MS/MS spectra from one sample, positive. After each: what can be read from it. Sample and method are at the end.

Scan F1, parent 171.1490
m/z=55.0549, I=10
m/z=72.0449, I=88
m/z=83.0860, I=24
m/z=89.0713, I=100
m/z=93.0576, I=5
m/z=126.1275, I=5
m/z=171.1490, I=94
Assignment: Likely formula C9H18N2O ([M+H]+, ion C9H19N2O+). (p = 0.90). Retention 98 s.
Candidates for C9H18N2O [M+H]+, with the chance of each: 3-Cyclohexyl-1,1-dimethylurea, CN(C)C(=O)NC1CCCCC1: 0.28; none of these: 0.72
Assigned peaks: 55.0549 = C4H7+; 72.0449 = C3H6NO+ (loss of C6H13N); 83.0860 = C6H11+ (loss of C3H8N2O); 89.0713 = C3H9N2O+ (loss of C6H10); 126.1275 = C8H16N+ (loss of CH3NO); 171.1490 = precursor

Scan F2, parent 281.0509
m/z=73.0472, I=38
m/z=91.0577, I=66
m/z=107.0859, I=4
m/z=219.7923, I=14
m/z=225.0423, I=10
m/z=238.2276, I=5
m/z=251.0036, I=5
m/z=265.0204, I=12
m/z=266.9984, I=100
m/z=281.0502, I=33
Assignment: Likely siloxane background ion. (p = 0.95). Retention 98 s.

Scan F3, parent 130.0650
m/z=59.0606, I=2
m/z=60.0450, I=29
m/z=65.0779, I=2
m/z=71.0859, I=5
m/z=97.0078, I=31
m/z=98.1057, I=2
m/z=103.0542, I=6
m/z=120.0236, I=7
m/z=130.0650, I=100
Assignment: Ion formula C9H8N+; adduct and structure open. This scan alone may not settle the call. Retention 99 s.

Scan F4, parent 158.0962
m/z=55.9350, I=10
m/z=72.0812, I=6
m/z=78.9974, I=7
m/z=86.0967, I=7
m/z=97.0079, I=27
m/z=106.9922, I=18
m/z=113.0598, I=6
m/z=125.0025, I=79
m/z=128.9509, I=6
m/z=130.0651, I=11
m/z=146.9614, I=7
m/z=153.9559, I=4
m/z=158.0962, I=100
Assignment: Precursor loses C2H4 to 130.0651. By mass alone: 130.0651 C9H8N+. Retention 100 s.

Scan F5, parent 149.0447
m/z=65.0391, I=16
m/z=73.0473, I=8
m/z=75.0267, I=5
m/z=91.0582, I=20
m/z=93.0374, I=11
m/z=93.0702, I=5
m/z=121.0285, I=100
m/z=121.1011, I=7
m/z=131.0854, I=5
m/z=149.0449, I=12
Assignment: Not annotated. Retention 101 s.

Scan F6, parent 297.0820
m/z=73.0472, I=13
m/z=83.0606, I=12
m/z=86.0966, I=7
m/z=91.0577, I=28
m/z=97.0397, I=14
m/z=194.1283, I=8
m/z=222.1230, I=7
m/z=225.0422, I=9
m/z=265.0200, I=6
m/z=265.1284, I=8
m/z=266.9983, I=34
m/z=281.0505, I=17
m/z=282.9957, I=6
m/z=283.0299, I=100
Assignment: Reads as iron adduct ion (FeC10H25O4S+). (p = 0.68). Retention 103 s.

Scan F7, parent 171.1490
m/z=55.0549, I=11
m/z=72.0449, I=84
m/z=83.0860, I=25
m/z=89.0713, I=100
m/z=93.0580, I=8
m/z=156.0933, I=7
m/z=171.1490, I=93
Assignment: Likely formula C9H18N2O ([M+H]+, ion C9H19N2O+). (p = 0.90). Retention 103 s.
Candidates for C9H18N2O [M+H]+, with the chance of each: 3-Cyclohexyl-1,1-dimethylurea, CN(C)C(=O)NC1CCCCC1: 0.28; none of these: 0.72
Assigned peaks: 55.0549 = C4H7+; 72.0449 = C3H6NO+ (loss of C6H13N); 83.0860 = C6H11+ (loss of C3H8N2O); 89.0713 = C3H9N2O+ (loss of C6H10); 171.1490 = precursor

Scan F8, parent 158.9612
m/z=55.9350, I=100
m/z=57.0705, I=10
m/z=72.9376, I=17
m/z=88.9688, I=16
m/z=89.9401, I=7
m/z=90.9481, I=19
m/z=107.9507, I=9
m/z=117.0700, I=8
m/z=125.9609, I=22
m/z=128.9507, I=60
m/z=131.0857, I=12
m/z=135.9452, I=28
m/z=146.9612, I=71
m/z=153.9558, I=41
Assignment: Likely inorganic or metal-containing ion. (p = 0.80). Retention 103 s.

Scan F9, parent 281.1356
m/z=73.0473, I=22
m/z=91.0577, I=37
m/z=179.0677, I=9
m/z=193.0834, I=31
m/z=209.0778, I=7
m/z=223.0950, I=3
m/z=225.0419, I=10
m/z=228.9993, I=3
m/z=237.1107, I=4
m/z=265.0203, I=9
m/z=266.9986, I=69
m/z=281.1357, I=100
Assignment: Likely siloxane background ion. (p = 0.95). Retention 104 s.

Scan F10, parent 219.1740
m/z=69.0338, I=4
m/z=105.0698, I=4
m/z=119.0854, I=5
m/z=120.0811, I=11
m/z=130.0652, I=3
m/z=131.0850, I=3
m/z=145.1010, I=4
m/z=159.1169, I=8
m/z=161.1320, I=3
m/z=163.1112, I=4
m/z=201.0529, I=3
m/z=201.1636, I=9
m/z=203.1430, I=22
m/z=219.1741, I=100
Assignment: Precursor loses H2O to 201.1636, C4H8 to 163.1112. By mass alone: 159.1169 C12H15+, 145.1010 C11H13+, 119.0854 C9H11+, 105.0698 C8H9+, 69.0338 C4H5O+. Retention 104 s.

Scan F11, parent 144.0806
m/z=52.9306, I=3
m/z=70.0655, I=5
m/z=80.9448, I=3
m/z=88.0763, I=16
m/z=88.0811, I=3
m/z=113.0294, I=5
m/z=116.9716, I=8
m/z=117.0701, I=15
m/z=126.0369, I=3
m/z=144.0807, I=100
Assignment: Ion formula C10H10N+; adduct and structure open. Retention 105 s.

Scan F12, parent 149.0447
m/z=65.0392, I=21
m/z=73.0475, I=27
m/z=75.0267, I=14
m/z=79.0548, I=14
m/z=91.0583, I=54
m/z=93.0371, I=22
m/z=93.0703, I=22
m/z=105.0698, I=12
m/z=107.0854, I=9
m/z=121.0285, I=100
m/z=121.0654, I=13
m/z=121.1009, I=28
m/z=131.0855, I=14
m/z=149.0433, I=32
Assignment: Unknown. Retention 106 s.

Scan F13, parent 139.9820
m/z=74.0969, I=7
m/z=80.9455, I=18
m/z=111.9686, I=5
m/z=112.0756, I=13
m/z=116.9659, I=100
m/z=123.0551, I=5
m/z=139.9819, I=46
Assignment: Likely inorganic or metal-containing ion. (p = 0.80). Retention 109 s.

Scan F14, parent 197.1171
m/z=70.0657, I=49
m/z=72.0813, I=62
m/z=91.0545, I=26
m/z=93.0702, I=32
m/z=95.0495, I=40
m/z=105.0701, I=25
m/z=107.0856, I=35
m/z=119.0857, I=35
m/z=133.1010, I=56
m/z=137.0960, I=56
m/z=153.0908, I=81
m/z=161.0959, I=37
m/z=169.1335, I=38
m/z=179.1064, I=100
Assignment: Precursor loses H2O to 179.1064, 2 H2O to 161.0959, C2H4O2 to 137.0960, CH2O2 + H2O to 133.1010. By mass alone: 137.0960 C9H13O+, 133.1010 C10H13+, 119.0857 C9H11+, 107.0856 C8H11+, 105.0701 C8H9+, 95.0495 C6H7O+, 93.0702 C7H9+, 91.0545 C7H7+, 72.0813 C4H10N+. Possible markers: 91.0545 (benzyl or tropylium). Retention 109 s.

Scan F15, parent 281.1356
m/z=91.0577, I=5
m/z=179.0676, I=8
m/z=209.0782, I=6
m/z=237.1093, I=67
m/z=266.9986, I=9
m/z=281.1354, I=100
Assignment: Likely siloxane background ion. This scan alone may not settle the call. (p = 0.93). Retention 110 s.

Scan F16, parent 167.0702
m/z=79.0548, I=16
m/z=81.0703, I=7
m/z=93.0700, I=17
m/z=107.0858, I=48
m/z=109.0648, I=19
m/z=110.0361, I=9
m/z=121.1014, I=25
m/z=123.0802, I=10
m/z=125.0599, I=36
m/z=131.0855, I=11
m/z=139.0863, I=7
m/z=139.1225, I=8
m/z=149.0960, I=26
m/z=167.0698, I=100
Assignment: Likely formula C9H10O3 ([M+H]+, ion C9H11O3+). (p = 0.71). Retention 110 s.
Assigned peaks: 79.0548 = C6H7+ (loss of C3H4O3); 81.0703 = C6H9+ (loss of C3H2O3); 93.0700 = C7H9+ (loss of C2H2O3); 109.0648 = C7H9O+ (loss of C2H2O2); 110.0361 = C6H6O2+•; 123.0802 = C8H11O+ (loss of CO2); 125.0599 = C7H9O2+ (loss of C2H2O); 167.0698 = precursor

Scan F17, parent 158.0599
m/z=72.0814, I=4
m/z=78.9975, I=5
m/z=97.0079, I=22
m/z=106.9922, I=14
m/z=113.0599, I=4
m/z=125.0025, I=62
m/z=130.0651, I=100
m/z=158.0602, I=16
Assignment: Tentatively Indole-3-acetic acid, O=C(O)Cc1c[nH]c2ccccc12 (C10H9NO2, [M+H-H2O]+). (p = 0.59). Retention 111 s.
Candidates for C10H9NO2 [M+H-H2O]+, with the chance of each: Indole-3-acetic acid, O=C(O)Cc1c[nH]c2ccccc12: 0.59; none of these: 0.41
Assigned peaks: 130.0651 = C9H8N+ (loss of CO); 158.0602 = precursor

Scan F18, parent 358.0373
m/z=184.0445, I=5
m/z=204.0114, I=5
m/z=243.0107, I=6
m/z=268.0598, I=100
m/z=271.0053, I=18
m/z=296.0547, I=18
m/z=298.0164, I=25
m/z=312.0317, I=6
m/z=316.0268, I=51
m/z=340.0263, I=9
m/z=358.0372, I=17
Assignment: Precursor loses C2H2O to 316.0268, C2H4O2 to 298.0164. Tentative formulas, best first: C9H16N3O8S2+ 0.20. Retention 114 s.

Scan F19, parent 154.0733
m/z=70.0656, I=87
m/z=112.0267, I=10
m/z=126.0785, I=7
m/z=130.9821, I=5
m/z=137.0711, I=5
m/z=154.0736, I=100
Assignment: Precursor loses C3H6 to 112.0267. By mass alone: 137.0711 C7H9N2O+. Retention 117 s.

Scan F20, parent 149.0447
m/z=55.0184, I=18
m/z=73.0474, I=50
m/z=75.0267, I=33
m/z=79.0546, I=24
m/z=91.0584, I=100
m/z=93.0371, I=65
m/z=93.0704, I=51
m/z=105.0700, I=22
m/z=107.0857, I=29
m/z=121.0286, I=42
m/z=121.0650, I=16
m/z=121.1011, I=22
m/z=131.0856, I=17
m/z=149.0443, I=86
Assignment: By mass alone: 79.0546 C6H7+. Retention 118 s.

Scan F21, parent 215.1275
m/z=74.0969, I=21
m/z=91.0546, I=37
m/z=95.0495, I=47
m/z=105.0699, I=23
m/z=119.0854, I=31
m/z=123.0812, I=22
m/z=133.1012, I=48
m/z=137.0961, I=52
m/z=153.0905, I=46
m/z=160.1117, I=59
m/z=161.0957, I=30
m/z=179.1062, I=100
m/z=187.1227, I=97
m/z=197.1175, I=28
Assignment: Likely formula C11H18O4 ([M+H]+, ion C11H19O4+). (p = 0.88). Retention 119 s.
Assigned peaks: 91.0546 = C7H7+; 95.0495 = C6H7O+; 105.0699 = C8H9+; 119.0854 = C9H11+ (loss of C2H8O4); 123.0812 = C8H11O+ (loss of C3H8O3); 133.1012 = C10H13+ (loss of CH6O4); 137.0961 = C9H13O+ (loss of C2H6O3); 153.0905 = C9H13O2+ (loss of C2H6O2); 161.0957 = C11H13O+ (loss of 3 H2O); 179.1062 = C11H15O2+ (loss of 2 H2O); 197.1175 = C11H17O3+ (loss of H2O)

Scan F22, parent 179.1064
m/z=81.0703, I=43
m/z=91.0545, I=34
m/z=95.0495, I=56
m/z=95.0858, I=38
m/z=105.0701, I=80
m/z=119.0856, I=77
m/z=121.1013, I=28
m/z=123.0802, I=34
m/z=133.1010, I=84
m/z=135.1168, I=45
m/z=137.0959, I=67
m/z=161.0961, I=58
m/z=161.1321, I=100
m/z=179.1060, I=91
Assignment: Ion formula C11H15O2+; adduct and structure open. (p = 1.00). Retention 119 s.
Assigned peaks: 81.0703 = C6H9+ (loss of C5H6O2); 91.0545 = C7H7+ (loss of C4H8O2); 95.0495 = C6H7O+ (loss of C5H8O); 95.0858 = C7H11+ (loss of C4H4O2); 105.0701 = C8H9+ (loss of C3H6O2); 119.0856 = C9H11+ (loss of C2H4O2); 121.1013 = C9H13+ (loss of C2H2O2); 123.0802 = C8H11O+ (loss of C3H4O); 133.1010 = C10H13+ (loss of CH2O2); 135.1168 = C10H15+ (loss of CO2); 137.0959 = C9H13O+ (loss of C2H2O); 161.0961 = C11H13O+ (loss of H2O); 179.1060 = precursor

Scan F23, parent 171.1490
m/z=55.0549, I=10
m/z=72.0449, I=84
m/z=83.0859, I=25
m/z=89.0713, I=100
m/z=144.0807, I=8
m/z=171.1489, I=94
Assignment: Likely formula C9H18N2O ([M+H]+, ion C9H19N2O+). (p = 0.90). Retention 120 s.
Candidates for C9H18N2O [M+H]+, with the chance of each: 3-Cyclohexyl-1,1-dimethylurea, CN(C)C(=O)NC1CCCCC1: 0.28; none of these: 0.72
Assigned peaks: 55.0549 = C4H7+; 72.0449 = C3H6NO+ (loss of C6H13N); 83.0859 = C6H11+ (loss of C3H8N2O); 89.0713 = C3H9N2O+ (loss of C6H10); 171.1489 = precursor

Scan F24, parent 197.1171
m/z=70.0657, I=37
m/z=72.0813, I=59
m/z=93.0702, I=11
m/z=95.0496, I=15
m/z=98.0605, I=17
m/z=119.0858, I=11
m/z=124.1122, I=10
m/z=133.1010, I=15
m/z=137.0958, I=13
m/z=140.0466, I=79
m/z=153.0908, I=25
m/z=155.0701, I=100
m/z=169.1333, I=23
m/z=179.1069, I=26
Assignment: Precursor loses H2O to 179.1069, C3H6 to 155.0701, C2H4O2 to 137.0958, CH2O2 + H2O to 133.1010. By mass alone: 155.0701 C8H11O3+, 137.0958 C9H13O+, 133.1010 C10H13+, 124.1122 C8H14N+, 119.0858 C9H11+, 95.0496 C6H7O+, 93.0702 C7H9+, 72.0813 C4H10N+. Retention 121 s.

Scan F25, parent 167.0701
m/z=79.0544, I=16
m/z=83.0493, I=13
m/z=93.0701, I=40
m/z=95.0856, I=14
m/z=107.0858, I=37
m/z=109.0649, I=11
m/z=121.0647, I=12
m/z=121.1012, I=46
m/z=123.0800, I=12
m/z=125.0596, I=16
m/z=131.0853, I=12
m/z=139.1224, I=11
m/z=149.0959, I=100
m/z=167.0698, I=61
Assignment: Likely formula C9H10O3 ([M+H]+, ion C9H11O3+). (p = 0.71). Retention 122 s.
Assigned peaks: 79.0544 = C6H7+ (loss of C3H4O3); 83.0493 = C5H7O+ (loss of C4H4O2); 93.0701 = C7H9+ (loss of C2H2O3); 95.0856 = C7H11+ (loss of C2O3); 109.0649 = C7H9O+ (loss of C2H2O2); 121.0647 = C8H9O+ (loss of CH2O2); 123.0800 = C8H11O+ (loss of CO2); 125.0596 = C7H9O2+ (loss of C2H2O); 167.0698 = precursor

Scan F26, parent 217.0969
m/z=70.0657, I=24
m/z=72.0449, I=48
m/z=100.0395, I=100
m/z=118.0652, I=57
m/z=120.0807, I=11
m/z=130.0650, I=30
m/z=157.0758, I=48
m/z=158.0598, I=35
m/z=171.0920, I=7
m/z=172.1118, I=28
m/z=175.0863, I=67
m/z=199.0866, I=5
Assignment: Tentatively N-Acetyl-beta-oxotryptamine, CC(=O)NCC(=O)c1c[nH]c2ccccc12 (C12H12N2O2, [M+H]+). (p = 0.70). Retention 123 s.
Candidates for C12H12N2O2 [M+H]+, with the chance of each: N-Acetyl-beta-oxotryptamine, CC(=O)NCC(=O)c1c[nH]c2ccccc12: 0.70; N-[(1S)-1-(1H-indol-3-yl)-2-oxoethyl]acetamide, CC(=O)NC(C=O)c1c[nH]c2ccccc12: 0.04; none of these: 0.26
Assigned peaks: 70.0657 = C4H8N+; 72.0449 = C3H6NO+; 100.0395 = C4H6NO2+; 118.0652 = C8H8N+ (loss of C4H5NO2); 120.0807 = C8H10N+ (loss of C4H3NO2); 130.0650 = C9H8N+ (loss of C3H5NO2); 157.0758 = C10H9N2+ (loss of C2H4O2); 158.0598 = C10H8NO+ (loss of C2H5NO); 171.0920 = C11H11N2+ (loss of CH2O2); 175.0863 = C10H11N2O+ (loss of C2H2O); 199.0866 = C12H11N2O+ (loss of H2O)

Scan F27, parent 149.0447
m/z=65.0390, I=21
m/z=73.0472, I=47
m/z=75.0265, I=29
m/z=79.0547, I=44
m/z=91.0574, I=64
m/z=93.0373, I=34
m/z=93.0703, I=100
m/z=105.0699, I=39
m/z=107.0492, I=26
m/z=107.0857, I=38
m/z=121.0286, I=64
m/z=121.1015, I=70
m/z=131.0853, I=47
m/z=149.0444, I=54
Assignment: By mass alone: 79.0547 C6H7+. Retention 123 s.

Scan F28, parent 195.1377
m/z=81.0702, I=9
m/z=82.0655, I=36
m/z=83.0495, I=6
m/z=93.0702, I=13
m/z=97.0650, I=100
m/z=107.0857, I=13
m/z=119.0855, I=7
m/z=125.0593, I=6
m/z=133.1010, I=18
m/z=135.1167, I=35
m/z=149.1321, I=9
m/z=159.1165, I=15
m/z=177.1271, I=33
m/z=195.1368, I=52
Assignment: Likely formula C12H18O2 ([M+H]+, ion C12H19O2+). (p = 0.76). Retention 123 s.
Assigned peaks: 81.0702 = C6H9+; 83.0495 = C5H7O+; 93.0702 = C7H9+; 97.0650 = C6H9O+ (loss of C6H10O); 107.0857 = C8H11+ (loss of C4H8O2); 119.0855 = C9H11+ (loss of C3H8O2); 125.0593 = C7H9O2+ (loss of C5H10); 133.1010 = C10H13+ (loss of C2H6O2); 135.1167 = C10H15+ (loss of C2H4O2); 149.1321 = C11H17+ (loss of CH2O2); 159.1165 = C12H15+ (loss of 2 H2O); 177.1271 = C12H17O+ (loss of H2O); 195.1368 = precursor

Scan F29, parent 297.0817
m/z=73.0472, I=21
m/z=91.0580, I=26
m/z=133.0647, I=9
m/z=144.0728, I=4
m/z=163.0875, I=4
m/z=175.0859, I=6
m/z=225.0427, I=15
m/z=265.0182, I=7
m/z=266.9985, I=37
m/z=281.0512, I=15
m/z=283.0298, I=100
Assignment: Reads as iron adduct ion (FeC10H25O4S+). (p = 0.68). Retention 124 s.

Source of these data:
Organism or sample type: Streptomyces sp.
Mass spectrometer: Q Exactive HF
Study: Tuebingen Natural Product discover Class
